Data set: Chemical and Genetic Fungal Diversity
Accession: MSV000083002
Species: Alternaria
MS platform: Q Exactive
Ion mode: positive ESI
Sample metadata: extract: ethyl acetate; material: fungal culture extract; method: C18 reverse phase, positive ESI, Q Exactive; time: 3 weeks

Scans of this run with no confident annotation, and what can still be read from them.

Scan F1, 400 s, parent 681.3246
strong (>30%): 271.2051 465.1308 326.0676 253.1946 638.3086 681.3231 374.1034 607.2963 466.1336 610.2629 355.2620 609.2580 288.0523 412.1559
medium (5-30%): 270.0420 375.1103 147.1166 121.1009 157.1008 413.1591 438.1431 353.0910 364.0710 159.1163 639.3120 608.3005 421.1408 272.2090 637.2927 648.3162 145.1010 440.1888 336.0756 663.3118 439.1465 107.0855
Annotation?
Small ions: 159.1163 C12H15+, 157.1008 C12H13+, 147.1166 C11H15+, 145.1010 C11H13+, 107.0855 C8H11+.

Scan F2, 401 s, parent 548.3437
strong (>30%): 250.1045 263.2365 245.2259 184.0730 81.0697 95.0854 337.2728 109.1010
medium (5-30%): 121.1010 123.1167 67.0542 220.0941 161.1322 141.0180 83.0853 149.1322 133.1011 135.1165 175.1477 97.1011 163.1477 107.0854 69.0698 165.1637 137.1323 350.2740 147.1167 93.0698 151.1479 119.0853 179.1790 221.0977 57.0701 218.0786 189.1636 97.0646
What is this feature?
Small ions: 165.1637 C12H21+, 163.1477 C12H19+, 161.1322 C12H17+, 151.1479 C11H19+, 149.1322 C11H17+, 147.1167 C11H15+, 141.0180 C6H5O4+, 137.1323 C10H17+, 135.1165 C10H15+, 133.1011 C10H13+, 123.1167 C9H15+, 119.0853 C9H11+, 109.1010 C8H13+, 107.0854 C8H11+, 97.1011 C7H13+, 97.0646 C6H9O+, 95.0854 C7H11+, 93.0698 C7H9+, 83.0853 C6H11+, 81.0697 C6H9+, 69.0698 C5H9+, 67.0542 C5H7+, 57.0701 C4H9+.

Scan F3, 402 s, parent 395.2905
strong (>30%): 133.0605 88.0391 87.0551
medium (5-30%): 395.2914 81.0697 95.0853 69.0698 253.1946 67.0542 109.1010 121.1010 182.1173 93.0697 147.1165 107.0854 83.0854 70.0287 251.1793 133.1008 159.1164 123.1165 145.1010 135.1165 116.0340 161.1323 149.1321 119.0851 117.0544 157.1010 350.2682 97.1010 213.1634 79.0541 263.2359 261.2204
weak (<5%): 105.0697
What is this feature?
Tentatively the lipid FA 18:2 amide of asparagine (C22H38N2O4, [M+H]+).
Fragment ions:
395.2914 precursor
350.2682 C21H36NO3+ loss of CH3NO
263.2359 C18H31O+
261.2204 C18H29O+
253.1946 C19H25+
251.1793 C19H23+
213.1634 C16H21+
182.1173 C10H16NO2+
161.1323 C12H17+
159.1164 C12H15+
157.1010 C12H13+
149.1321 C11H17+
147.1165 C11H15+
145.1010 C11H13+
135.1165 C10H15+
133.1008 C10H13+
133.0605 C4H9N2O3+
123.1165 C9H15+
119.0851 C9H11+
117.0544 C5H9O3+
116.0340 C4H6NO3+
109.1010 C8H13+
107.0854 C8H11+
105.0697 C8H9+
97.1010 C7H13+
95.0853 C7H11+
93.0697 C7H9+
88.0391 C3H6NO2+
87.0551 C3H7N2O+
83.0854 C6H11+
81.0697 C6H9+
79.0541 C6H7+
70.0287 C3H4NO+
69.0698 C5H9+
67.0542 C5H7+
